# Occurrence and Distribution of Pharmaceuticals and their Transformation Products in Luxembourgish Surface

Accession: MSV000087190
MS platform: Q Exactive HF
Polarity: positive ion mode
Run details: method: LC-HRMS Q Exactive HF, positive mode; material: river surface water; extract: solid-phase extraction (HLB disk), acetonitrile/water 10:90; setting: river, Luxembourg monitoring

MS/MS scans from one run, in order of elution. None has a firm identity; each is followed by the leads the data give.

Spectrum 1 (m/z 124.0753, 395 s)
124.0756 999 precursor
106.0747 73
56.0496 55 C3H6N+ (loss of C4H4O)
96.0444 54 C5H6NO+ (loss of C2H4)
104.0705 33
96.0806 21 C6H10N+ (loss of CO)
68.0495 11 C4H6N+ (loss of C3H4O)
82.0651 10 C5H8N+ (loss of C2H2O)
80.9256 9
58.9894 8
57.0336 8 C3H5O+ (loss of C4H5N)
57.0643 8
-> The ion is C7H10NO+.

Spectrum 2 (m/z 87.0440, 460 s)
87.0441 999 precursor
69.0698 30
59.0492 17 C3H7O+ (loss of CO)
69.0336 11 C4H5O+ (loss of H2O)
53.0024 11 C3HO+ (loss of CH6O)
-> Ion C4H7O2+, likely [M+H]+ of C4H6O2; structure open.
Chance of each structure for C4H6O2 [M+H]+: 16% gamma-Butyrolactone, O=C1CCCO1; 7% CC(=O)C(C)=O; 6% Crotonic acid, CC=CC(=O)O; 71% not listed

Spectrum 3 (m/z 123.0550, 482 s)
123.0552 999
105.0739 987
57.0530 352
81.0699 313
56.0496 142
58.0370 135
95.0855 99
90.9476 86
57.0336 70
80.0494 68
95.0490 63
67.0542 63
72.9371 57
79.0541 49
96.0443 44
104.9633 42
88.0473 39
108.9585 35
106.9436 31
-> Best ion formula, uncertain: C6H7N2O+. This spectrum alone may not be enough to confirm it.

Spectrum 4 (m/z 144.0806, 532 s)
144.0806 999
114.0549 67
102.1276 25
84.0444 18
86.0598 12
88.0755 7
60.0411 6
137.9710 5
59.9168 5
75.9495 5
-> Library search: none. No formula scored well.

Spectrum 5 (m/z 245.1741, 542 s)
115.0389 999 C5H7O3+
215.1024 527
197.0920 314
200.0914 224
57.0700 197 C4H9+
87.0440 159 C4H7O2+
114.0549 122
133.0497 82 C5H9O4+
212.1752 68
86.0599 57
239.8271 51
232.7897 49
106.9888 48
77.0157 47
-> Best ion formula, uncertain: C13H25O4+.

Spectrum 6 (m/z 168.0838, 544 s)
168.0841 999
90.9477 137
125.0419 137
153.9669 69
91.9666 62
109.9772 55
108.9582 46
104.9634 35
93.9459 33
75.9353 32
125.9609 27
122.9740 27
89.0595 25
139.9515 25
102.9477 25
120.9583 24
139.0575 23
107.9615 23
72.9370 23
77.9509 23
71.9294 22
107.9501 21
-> Best ion formula, uncertain: C9H14NS+. A better scan would help confirm this.

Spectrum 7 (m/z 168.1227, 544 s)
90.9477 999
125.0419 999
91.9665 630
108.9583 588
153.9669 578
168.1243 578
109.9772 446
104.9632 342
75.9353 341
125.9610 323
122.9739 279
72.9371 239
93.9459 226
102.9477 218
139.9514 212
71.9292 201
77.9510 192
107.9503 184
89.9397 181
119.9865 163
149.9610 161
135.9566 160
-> Likely inorganic or metal-containing ion.

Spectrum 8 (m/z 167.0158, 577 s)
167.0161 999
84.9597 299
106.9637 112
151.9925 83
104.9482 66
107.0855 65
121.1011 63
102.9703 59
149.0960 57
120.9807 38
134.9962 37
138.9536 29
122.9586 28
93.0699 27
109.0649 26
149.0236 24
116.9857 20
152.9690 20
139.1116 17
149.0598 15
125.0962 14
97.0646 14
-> Best ion formula, uncertain: C8H7O2S+. This ion alone may not settle the call.

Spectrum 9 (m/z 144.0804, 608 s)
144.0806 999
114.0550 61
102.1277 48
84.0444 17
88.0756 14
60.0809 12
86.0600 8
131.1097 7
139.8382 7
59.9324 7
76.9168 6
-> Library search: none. No formula scored well.

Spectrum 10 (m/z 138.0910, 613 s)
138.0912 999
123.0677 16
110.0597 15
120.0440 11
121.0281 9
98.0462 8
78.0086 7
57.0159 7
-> [M+H]+ of C8H11NO; best candidate, uncertain: 2-Ethyl-3-hydroxy-6-methylpyridine, CCc1nc(C)ccc1O.

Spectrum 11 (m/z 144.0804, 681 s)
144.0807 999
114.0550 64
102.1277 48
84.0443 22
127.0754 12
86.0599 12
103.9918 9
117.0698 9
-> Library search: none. No formula scored well. Precursor loses HCN to 117.0698. Fragments with one fitting formula: 117.0698 C9H9+.

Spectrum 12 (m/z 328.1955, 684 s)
89.0596 999 C4H9O2+
133.0858 731 C6H13O3+
73.0284 549 C3H5O2+
283.1744 213 C12H27O7+ (loss of CH3NO)
177.1120 191 C8H17O4+
267.9926 178
98.9840 50
239.1481 31
-> [M+NH4]+ of C13H26O8, probably O=COCCOCCOCCOCCOCCOCCO.
Chance of each structure for C13H26O8 [M+NH4]+: 74% O=COCCOCCOCCOCCOCCOCCO; 26% not listed

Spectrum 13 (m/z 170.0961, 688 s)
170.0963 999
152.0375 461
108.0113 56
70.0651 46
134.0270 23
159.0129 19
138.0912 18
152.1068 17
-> Likely calcium adduct ion: CaC6H16N3+.

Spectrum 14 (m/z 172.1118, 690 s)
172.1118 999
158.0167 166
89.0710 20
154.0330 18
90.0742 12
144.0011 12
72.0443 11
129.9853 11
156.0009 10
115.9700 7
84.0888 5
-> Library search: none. No formula scored well.

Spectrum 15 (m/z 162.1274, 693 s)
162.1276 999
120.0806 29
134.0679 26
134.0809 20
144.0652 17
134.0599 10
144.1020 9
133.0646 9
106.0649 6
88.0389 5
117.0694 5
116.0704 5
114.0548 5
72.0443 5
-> Best ion formula, uncertain: C11H16N+.

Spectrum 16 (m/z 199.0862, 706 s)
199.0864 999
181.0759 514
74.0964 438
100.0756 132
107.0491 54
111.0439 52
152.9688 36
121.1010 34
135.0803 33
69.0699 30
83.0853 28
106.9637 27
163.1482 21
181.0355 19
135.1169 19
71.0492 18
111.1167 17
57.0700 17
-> Ion C12H11N2O+, likely [M+H]+ of C12H10N2O; structure open.

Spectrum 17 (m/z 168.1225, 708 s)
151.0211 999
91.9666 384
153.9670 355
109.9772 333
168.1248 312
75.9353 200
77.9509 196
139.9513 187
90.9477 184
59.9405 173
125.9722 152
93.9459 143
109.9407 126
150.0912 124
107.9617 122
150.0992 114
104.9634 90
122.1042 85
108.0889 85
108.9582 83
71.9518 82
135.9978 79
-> Best ion formula, uncertain: C6H18NO4+. This ion alone may not settle the call. Much of the strong signal is not assigned to this ion.

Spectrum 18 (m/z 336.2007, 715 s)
113.0596 999 C6H9O2+
115.0753 633 C6H11O2+
187.0965 341 C9H15O4+
304.0319 90
97.0648 82 C6H9O+
251.1387 68
114.0914 63
166.0864 46 C9H12NO2+
57.0337 44 C3H5O+
85.0648 32
-> Ion C15H30NO7+, likely [M+NH4]+ of C15H26O7; structure open.

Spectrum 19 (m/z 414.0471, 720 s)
198.9922 999 C6H9Cl2O3+
85.0283 628 C4H5O2+
218.0454 527
219.0489 423 C8H11O7+
103.0390 225 C4H7O3+
180.9814 223 C6H7Cl2O2+
89.0597 222 C4H9O2+
121.0050 189 C4H6ClO2+
163.0154 187 C6H8ClO3+
133.0859 163 C6H13O3+
145.0859 155 C7H13O3+
162.0315 111 C6H9ClNO2+
145.0050 85 C6H6ClO2+
101.0597 77 C5H9O2+
181.0262 72 C6H10ClO4+
57.0337 60 C3H5O+
207.1225 58 C9H19O5+
216.0182 54 C6H12Cl2NO3+
127.0387 45 C6H7O3+
147.0654 44 C6H11O4+
191.0915 43 C8H15O5+
234.0297 42 C6H14Cl2NO4+
-> [M+NH4]+ of C12H19Cl3O8; probably Sucralose, OCC1OC(OC2(CCl)OC(CCl)C(O)C2O)C(O)C(O)C1Cl or a near isomer.
Chance of each structure for C12H19Cl3O8 [M+NH4]+: 4% OCC1OC(CCl)(OC2OC(CCl)C(Cl)C(O)C2O)C(O)C1O; 4% Sucralose, OCC1OC(OC2(CCl)OC(CCl)C(O)C2O)C(O)C(O)C1Cl; 3% OC1C(CCl)OC(OC2(CCl)OC(CCl)C(O)C2O)C(O)C1O; 89% not listed

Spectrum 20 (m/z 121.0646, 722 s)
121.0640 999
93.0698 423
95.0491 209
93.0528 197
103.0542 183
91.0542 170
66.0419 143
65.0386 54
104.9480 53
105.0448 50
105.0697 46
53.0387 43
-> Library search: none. No formula scored well. Precursor loses H2O to 103.0542, CO to 93.0698, CH2O to 91.0542. Fragments with one fitting formula: 105.0697 C8H9+, 105.0448 C6H5N2+, 103.0542 C8H7+, 93.0698 C7H9+, 91.0542 C7H7+, 65.0386 C5H5+, 53.0387 C4H5+. Possible markers: 91.0542 (benzyl or tropylium).

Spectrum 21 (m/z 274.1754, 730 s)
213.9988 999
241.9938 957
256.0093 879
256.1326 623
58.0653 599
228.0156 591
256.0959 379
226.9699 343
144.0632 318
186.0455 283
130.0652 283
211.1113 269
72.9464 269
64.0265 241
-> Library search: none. No formula scored well. Fragments with one fitting formula: 58.0653 C3H8N+.

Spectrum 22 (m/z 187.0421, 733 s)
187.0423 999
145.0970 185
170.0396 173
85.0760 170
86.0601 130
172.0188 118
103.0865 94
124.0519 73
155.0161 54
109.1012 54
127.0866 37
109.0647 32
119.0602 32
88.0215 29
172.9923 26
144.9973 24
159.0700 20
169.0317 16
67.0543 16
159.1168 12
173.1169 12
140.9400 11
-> Ion C8H11O3S+, likely [M+H]+ of C8H10O3S; structure open.
